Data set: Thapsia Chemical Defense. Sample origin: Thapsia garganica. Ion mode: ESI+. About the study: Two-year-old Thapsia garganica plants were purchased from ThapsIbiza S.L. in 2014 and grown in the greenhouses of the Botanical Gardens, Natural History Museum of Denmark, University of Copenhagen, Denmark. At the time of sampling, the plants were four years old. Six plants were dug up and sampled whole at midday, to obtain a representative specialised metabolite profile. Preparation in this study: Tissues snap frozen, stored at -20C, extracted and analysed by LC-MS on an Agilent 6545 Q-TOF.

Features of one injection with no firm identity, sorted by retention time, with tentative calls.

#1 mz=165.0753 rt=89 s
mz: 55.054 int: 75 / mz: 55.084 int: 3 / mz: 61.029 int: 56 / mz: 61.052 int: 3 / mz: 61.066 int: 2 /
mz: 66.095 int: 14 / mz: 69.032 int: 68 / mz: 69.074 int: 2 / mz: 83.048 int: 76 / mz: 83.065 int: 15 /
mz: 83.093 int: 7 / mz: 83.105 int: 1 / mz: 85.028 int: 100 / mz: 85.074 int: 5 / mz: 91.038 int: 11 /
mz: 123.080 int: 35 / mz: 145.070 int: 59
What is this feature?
Ion C6H13O5+, likely [M+H]+ of C6H12O5; structure open. Confidence 0.88.
Structure candidates for C6H12O5 [M+H]+, most likely first: Rhamnose, CC1OC(O)C(O)C(O)C1O: 0.19 | Desoxy-inosit, OC1CC(O)C(O)C(O)C1O: 0.14 | something else: 0.67
Annotated peaks: 55.054 C4H7+ | 61.029 C2H5O2+ | 83.048 C5H7O+ (CH6O4 lost) | 85.028 C4H5O2+ (C2H8O3 lost) | 91.038 C3H7O3+ (C3H6O2 lost)

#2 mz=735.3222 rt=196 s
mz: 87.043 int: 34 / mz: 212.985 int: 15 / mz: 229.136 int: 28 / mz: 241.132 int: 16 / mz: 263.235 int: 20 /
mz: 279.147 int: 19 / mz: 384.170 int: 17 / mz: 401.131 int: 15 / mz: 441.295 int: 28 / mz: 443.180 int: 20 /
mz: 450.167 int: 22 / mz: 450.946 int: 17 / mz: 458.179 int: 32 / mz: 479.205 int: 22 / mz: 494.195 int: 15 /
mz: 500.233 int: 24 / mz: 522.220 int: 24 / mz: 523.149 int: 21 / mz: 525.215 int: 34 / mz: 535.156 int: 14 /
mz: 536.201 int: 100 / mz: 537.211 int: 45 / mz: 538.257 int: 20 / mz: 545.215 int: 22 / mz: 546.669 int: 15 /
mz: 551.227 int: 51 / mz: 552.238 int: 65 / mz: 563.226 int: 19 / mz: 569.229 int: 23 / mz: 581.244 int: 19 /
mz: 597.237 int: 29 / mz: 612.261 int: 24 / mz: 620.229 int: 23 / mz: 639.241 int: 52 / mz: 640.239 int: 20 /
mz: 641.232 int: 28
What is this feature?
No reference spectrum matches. Candidate ion formulas, none certain: C39H51N4O6S2+, score 0.16. By mass alone: 87.043 C4H7O2+.

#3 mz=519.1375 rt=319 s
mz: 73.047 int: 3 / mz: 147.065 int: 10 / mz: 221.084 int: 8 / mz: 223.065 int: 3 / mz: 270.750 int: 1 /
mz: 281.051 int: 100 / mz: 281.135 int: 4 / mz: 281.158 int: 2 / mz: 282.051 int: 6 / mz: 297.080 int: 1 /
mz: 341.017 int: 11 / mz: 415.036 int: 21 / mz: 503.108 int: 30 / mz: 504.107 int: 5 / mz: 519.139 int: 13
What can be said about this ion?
Likely siloxane background ion. Confidence 0.95.

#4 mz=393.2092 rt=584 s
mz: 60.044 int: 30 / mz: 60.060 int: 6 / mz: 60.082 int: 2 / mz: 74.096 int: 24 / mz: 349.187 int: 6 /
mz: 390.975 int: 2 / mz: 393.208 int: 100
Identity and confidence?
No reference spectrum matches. Formula: undetermined. By mass alone: 74.096 C4H12N+, 60.082 C3H10N+, 60.044 C2H6NO+.
